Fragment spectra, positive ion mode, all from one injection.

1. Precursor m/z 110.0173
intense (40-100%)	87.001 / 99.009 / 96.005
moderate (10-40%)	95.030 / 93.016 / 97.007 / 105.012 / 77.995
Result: Probably not a sample metabolite as such: magnesium adduct ion, MgC2H7O2Na+. Elutes at 5.5 min.

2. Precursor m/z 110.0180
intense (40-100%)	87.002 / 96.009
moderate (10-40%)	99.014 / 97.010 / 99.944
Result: Probably not a sample metabolite as such: magnesium adduct ion, MgC2H7O2Na+. Elutes at 5.5 min.

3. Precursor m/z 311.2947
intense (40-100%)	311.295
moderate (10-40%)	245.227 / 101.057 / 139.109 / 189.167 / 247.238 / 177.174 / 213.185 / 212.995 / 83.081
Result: Best ion formula, uncertain: C20H39O2+. Some main peaks are unassigned, so the spectrum may be mixed. Elutes at 5.2 min.

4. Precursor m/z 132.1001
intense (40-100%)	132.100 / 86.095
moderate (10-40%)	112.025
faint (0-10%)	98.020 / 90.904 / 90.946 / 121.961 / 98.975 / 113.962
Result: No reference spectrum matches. No confident formula. Neutral losses: CH2O2 to 86.095. Elutes at 5.2 min.

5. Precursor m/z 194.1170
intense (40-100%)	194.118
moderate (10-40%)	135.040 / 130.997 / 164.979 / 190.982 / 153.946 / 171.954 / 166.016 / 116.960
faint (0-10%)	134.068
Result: Best ion formula, uncertain: C11H16NO2+. A better scan would help confirm this. Elutes at 5.6 min.

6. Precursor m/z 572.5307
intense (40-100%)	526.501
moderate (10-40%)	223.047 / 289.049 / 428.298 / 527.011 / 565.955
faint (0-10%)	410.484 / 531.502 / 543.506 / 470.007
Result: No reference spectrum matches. Tentative formulas, best first: C34H70NO5+, score 0.11. Elutes at 5.7 min.

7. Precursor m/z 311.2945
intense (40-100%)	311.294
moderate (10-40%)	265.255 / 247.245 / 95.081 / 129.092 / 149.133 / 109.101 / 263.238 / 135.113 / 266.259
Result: Tentatively the lipid FA 18:1 ethyl ester (C20H38O2, [M+H]+). Elutes at 5.2 min.

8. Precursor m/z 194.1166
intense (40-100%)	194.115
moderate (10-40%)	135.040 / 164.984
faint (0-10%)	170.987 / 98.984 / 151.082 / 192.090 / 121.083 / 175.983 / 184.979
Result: Best ion formula, uncertain: C11H16NO2+. A better scan would help confirm this. Elutes at 5.6 min.

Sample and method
Acquired on: maXis
Run type: blank
Method: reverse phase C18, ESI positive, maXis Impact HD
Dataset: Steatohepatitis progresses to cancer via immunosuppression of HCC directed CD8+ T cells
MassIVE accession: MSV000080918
